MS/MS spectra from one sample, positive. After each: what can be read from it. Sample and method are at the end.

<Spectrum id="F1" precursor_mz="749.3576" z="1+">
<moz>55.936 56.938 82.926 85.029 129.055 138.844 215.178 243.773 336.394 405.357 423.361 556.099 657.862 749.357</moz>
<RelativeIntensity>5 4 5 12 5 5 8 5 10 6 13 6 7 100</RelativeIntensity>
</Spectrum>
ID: Ion formula probably C33H58NaO17+. Another ion of the same compound would help confirm this. Retention 5.1 min.

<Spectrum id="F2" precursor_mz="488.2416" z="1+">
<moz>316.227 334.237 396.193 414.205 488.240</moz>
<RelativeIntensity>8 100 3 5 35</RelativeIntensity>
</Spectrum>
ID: Candidate ion formulas, none certain: C30H34NO5+ (score 0.64, explains 87%); C22H38N3O7S+ (score 0.08, explains 87%). Retention 5.1 min.

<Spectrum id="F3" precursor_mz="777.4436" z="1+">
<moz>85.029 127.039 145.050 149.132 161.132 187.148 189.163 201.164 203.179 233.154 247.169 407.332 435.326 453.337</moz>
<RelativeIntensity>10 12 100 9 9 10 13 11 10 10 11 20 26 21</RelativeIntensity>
<assignment>"C4H5O2+" "C6H7O3+" "C6H9O4+" "C11H17+" "C12H17+" "C14H19+" "C14H21+" "C15H21+" "C15H23+" "C15H21O2+" "C16H23O2+" "C29H43O+" "C30H43O2+" "C30H45O3+"</assignment>
</Spectrum>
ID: Ion formula probably C42H65O13+. Retention 5.2 min.

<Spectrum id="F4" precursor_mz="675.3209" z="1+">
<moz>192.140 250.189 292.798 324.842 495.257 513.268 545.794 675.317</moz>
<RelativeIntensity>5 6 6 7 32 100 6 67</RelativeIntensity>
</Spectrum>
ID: Neutral losses: C6H10O5 to 513.268, C6H12O6 to 495.257. Retention 5.3 min.

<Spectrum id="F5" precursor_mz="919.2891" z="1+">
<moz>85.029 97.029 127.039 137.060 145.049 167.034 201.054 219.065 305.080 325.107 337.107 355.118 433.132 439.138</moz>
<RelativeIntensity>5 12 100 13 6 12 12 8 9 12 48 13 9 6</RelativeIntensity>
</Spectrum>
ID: Low-mass fragments fit 127.039 C6H7O3+, 97.029 C5H5O2+. Retention 5.3 min.

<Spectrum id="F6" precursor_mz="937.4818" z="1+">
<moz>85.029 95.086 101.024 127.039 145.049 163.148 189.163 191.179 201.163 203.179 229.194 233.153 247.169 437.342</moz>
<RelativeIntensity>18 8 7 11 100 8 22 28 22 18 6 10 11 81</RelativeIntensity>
<assignment>"C4H5O2+" "C7H11+" "C4H5O3+" "C6H7O3+" "C6H9O4+" "C12H19+" "C14H21+" "C14H23+" "C15H21+" "C15H23+" "C17H25+" "C15H21O2+" "C16H23O2+" "C30H45O2+"</assignment>
</Spectrum>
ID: Ion formula probably C48H73O18+. Retention 5.3 min.
Ranked candidates for C48H72O18 [M+H]+: CC1=C(O)C(=O)CC(OC2CC(C)(C)CC3C4=CCC5C6(C)CCC(OC7OC(C(=O)O)C(O)C(O)C7OC7OC(C(=O)O)C(O)C(O)C7O)C(C)(CO)C6CCC5(C)C4(C)CCC23C)O1 0.14; something else 0.86

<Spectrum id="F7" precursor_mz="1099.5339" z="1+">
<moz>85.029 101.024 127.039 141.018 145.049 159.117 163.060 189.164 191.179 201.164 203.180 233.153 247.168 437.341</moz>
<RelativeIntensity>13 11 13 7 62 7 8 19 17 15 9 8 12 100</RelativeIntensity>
<assignment>"C4H5O2+" "C4H5O3+" "C6H7O3+" "C6H5O4+" "C6H9O4+" "C12H15+" "C6H11O5+" "C14H21+" "C14H23+" "C15H21+" "C15H23+" "C15H21O2+" "C16H23O2+" "C30H45O2+"</assignment>
</Spectrum>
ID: Ion formula probably C54H83O23+. Likely class: Prenol lipids. Retention 5.3 min.

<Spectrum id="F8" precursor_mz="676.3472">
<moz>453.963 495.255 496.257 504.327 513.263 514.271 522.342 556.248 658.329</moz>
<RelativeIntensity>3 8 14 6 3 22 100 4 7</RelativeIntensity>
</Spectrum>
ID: Candidate ion formulas, none certain: C39H50NO9+ (score 0.39, explains 74%). Retention 5.3 min.

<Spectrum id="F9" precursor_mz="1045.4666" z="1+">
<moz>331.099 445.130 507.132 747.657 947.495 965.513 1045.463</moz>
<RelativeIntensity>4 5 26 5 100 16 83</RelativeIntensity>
<assignment>"" "" "" "" "C48H76NaO17+" "" "precursor"</assignment>
</Spectrum>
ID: Ion formula probably C48H78NaO21S+. Another ion of the same compound would help confirm this. Retention 5.4 min.

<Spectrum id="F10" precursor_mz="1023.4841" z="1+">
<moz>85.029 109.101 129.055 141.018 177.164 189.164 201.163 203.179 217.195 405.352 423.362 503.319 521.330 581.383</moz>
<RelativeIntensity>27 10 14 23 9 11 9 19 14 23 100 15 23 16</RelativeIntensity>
<assignment>"C4H5O2+" "C8H13+" "C6H9O3+" "C6H5O4+" "C13H21+" "C14H21+" "C15H21+" "C15H23+" "C16H25+" "C30H45+" "C30H47O+" "C30H47O4S+" "" "C36H53O6+"</assignment>
</Spectrum>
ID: Ion C48H79O21S+, likely [M+H]+ of C48H78O21S; structure open. Retention 5.4 min.

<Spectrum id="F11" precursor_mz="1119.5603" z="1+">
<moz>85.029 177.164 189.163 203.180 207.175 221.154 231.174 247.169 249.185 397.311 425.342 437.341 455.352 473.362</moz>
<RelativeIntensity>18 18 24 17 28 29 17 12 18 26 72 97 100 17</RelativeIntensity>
<assignment>"C4H5O2+" "C13H21+" "C14H21+" "C15H23+" "C14H23O+" "C14H21O2+" "C16H23O+" "C16H23O2+" "C16H25O2+" "C27H41O2+" "C29H45O2+" "C30H45O2+" "C30H47O3+" "C30H49O4+"</assignment>
</Spectrum>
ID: Tentatively Lablaboside B, CC1OC(OC2C(OC3C(OC4CCC5(C)C(CCC6(C)C5CC=C5C7CC(C)(C)CCC7(C(=O)OC7OC(CO)C(O)C(O)C7O)CCC56C)C4(C)CO)OC(C(=O)O)C(O)C3O)OC(CO)C(O)C2O)C(O)C(O)C1O or a related isomer (C54H86O24, [M+H]+). Likely class: Prenol lipids. Retention 5.4 min.

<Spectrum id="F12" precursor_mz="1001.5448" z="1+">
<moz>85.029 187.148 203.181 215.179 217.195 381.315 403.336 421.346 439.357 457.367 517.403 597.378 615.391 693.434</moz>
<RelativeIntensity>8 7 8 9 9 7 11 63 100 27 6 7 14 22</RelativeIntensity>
<assignment>"C4H5O2+" "C14H19+" "" "C16H23+" "C16H25+" "C27H41O+" "C30H43+" "C30H45O+" "C30H47O2+" "C30H49O3+" "" "C36H53O7+" "C36H55O8+" "C37H61N2O10+"</assignment>
</Spectrum>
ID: Ion formula probably C49H81N2O19+. Another ion of the same compound would help confirm this. Retention 5.4 min.

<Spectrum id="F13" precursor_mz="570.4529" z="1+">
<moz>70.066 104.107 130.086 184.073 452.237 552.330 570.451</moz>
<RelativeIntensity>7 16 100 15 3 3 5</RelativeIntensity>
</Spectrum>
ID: Candidate ion formulas, none certain: C36H60NO4+ (score 0.62, explains 79%). Assuming C36H60NO4+: main product ions: 130.086 C6H12NO2+, 104.107 C5H14NO+, 70.066 C4H8N+. Retention 5.5 min.

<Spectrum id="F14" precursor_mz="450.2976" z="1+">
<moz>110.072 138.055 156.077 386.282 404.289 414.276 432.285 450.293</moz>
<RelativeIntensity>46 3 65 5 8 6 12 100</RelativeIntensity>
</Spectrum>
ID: Neutral losses: H2O to 432.285. Low-mass fragments fit 156.077 C6H10N3O2+. Candidate ion formulas, none certain: C24H40N3O5+ (score 0.38, explains 79%). Retention 5.5 min.

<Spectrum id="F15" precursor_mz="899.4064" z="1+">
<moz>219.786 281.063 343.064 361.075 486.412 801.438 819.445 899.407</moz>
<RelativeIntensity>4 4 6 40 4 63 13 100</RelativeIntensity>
<assignment>"" "" "" "" "" "C42H66NaO13+" "" "precursor"</assignment>
</Spectrum>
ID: Ion C42H68NaO17S+, likely [M+Na]+ of C42H68O17S; structure open. Another ion of the same compound would help confirm this. Retention 5.5 min.

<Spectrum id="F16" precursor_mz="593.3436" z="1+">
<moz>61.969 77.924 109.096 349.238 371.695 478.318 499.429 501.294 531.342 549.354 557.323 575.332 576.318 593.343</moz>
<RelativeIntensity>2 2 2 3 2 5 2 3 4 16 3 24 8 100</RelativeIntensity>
<assignment>"" "" "" "C21H33O4+" "" "" "" "" "C33H48NaO4+" "C33H50NaO5+" "" "C34H48NaO6+" "" "precursor"</assignment>
</Spectrum>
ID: Ion formula probably C34H50NaO7+. Another ion of the same compound would help confirm this. Retention 5.5 min.

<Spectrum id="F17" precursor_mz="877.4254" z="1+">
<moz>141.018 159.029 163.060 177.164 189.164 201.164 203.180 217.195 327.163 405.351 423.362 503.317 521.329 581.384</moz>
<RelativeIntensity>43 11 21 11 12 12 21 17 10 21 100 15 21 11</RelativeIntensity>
<assignment>"C6H5O4+" "C6H7O5+" "C6H11O5+" "C13H21+" "C14H21+" "C15H21+" "C15H23+" "C16H25+" "C17H27O4S+" "C30H45+" "C30H47O+" "C30H47O4S+" "" ""</assignment>
</Spectrum>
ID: Ion C42H69O17S+, likely [M+H]+ of C42H68O17S; structure open. Likely class: Prenol lipids. Retention 5.5 min.

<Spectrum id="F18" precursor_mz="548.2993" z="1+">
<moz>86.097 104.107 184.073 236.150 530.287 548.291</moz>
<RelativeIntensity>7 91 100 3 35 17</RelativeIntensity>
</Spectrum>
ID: Neutral losses: H2O to 530.287. Candidate ion formulas, none certain: C33H42NO6+ (score 0.79, explains 79%). Assuming C33H42NO6+: fragments: 530.287 C33H40NO5+, 104.107 C5H14NO+, 86.097 C5H12N+. Retention 5.6 min.

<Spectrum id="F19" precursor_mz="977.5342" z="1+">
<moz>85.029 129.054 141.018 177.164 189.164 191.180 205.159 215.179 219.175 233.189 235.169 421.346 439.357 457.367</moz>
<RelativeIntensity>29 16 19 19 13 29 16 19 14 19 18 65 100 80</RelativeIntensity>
<assignment>"C4H5O2+" "C6H9O3+" "C6H5O4+" "C13H21+" "C14H21+" "C14H23+" "C14H21O+" "C16H23+" "C15H23O+" "C16H25O+" "C15H23O2+" "C30H45O+" "C30H47O2+" "C30H49O3+"</assignment>
</Spectrum>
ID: Ion formula probably C48H81O20+. Retention 5.6 min.

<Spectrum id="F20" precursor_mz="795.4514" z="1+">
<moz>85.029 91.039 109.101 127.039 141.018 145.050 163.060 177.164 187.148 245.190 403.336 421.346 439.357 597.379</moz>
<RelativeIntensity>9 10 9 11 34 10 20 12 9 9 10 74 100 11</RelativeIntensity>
<assignment>"C4H5O2+" "C3H7O3+" "C8H13+" "C6H7O3+" "C6H5O4+" "C6H9O4+" "C6H11O5+" "C13H21+" "C14H19+" "C17H25O+" "C30H43+" "C30H45O+" "C30H47O2+" "C36H53O7+"</assignment>
</Spectrum>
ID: Ion C42H67O14+, likely [M+H]+ of C42H66O14; structure open. Retention 5.8 min.
Ranked candidates for C42H66O14 [M+H]+: CC1(C)CC(=O)C2(C)CCC3(C)C(=CCC4C5(C)CCC(OC6OC(C(=O)O)C(O)C(O)C6OC6OC(CO)C(O)C(O)C6O)C(C)(CO)C5CCC43C)C2C1 0.11; something else 0.89

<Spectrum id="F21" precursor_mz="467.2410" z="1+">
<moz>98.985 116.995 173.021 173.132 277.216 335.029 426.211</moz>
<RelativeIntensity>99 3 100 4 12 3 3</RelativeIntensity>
<assignment>"H4O4P+" "" "C3H10O6P+" "" "C18H29O2+" "" ""</assignment>
</Spectrum>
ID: Tentatively the lipid LPG 15:2 (C21H39O9P, [M+H]+). Retention 6.0 min.

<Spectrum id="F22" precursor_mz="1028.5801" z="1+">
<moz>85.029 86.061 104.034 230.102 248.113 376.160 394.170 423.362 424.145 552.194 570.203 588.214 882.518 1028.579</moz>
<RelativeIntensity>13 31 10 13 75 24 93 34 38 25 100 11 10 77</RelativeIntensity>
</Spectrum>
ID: Low-mass fragments fit 104.034 C3H6NO3+, 86.061 C4H8NO+, 85.029 C4H5O2+. Retention 6.1 min.

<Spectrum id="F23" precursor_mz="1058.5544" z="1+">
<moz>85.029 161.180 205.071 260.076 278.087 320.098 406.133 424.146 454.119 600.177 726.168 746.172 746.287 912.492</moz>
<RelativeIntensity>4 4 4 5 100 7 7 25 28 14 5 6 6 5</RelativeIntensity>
<assignment>"C4H5O2+" "" "C8H13O6+" "C10H14NO7+" "C10H16NO8+" "C12H18NO9+" "C16H24NO11+" "C16H26NO12+" "C16H24NO14+" "C22H34NO18+" "" "" "C33H48NO18+" ""</assignment>
</Spectrum>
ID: Ion C52H84NO21+, likely [M+H]+ of C52H83NO21; structure open. Likely class: Prenol lipids. Retention 6.1 min.

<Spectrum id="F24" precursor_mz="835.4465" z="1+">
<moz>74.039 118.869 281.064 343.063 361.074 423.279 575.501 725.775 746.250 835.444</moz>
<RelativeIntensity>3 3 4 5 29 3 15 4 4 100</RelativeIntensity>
<assignment>"" "" "C11H14NaO7+" "C12H16NaO10+" "C12H18NaO11+" "" "" "" "" "precursor"</assignment>
</Spectrum>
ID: Ion formula probably C42H68NaO15+. Retention 6.2 min.
Ranked candidates for C42H68O15 [M+Na]+: Kudzusaponin SA1, CC1(C)CC2C3=CCC4C5(C)CCC(OC6OC(C(=O)O)C(O)C(O)C6OC6OC(CO)C(O)C(O)C6O)C(C)(CO)C5CCC4(C)C3(C)CCC2(C)C(O)C1O 0.19; something else 0.81

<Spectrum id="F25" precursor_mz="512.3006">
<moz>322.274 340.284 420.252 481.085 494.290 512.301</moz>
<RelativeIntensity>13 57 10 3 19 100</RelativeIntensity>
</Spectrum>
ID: Neutral losses: H2O to 494.290. Candidate ion formulas, none certain: C30H42NO6+ (score 0.73, explains 70%); C23H47NO9P+ (score 0.24, explains 70%). Assuming C30H42NO6+: peaks explained: 494.290 C30H40NO5+, 420.252 C27H34NO3+, 322.274 C20H36NO2+. Retention 6.2 min.

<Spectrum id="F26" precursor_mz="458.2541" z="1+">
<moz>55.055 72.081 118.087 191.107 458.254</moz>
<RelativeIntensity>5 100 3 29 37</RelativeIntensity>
<assignment>"C4H7+" "C4H10N+" "" "C12H15O2+" "precursor"</assignment>
</Spectrum>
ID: Ion formula probably C26H36NO6+. This scan alone may not settle the call. Retention 6.3 min.

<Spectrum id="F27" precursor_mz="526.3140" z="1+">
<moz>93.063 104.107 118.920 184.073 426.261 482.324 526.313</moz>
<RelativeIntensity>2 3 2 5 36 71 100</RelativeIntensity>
<assignment>"" "" "" "C10H11NNaO+" "C24H37NNaO4+" "C28H45NNaO4+" "precursor"</assignment>
</Spectrum>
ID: Ion formula probably C29H45NNaO6+. Retention 6.5 min.

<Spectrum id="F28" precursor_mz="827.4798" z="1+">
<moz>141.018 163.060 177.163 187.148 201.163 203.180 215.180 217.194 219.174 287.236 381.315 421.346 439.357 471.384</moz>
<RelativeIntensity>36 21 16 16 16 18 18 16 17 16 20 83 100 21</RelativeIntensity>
<assignment>"C6H5O4+" "C6H11O5+" "C13H21+" "C14H19+" "C15H21+" "C15H23+" "C16H23+" "C16H25+" "C15H23O+" "C20H31O+" "C27H41O+" "C30H45O+" "C30H47O2+" "C31H51O3+"</assignment>
</Spectrum>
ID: Ion C43H71O15+, likely [M+H]+ of C43H70O15; structure open. Retention 6.5 min.

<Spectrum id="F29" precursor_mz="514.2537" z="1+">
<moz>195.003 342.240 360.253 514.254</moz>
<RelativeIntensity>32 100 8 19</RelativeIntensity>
<assignment>"C3H9NaO6P+" "" "C22H34NO3+" "precursor"</assignment>
</Spectrum>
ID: Ion formula probably C23H42NNaO8P+. Another ion of the same compound would help confirm this. Retention 6.9 min.

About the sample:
Species: Phaseolus vulgaris
MS platform: Orbitrap Fusion
Setting: botanical garden, adult live plants
Dataset: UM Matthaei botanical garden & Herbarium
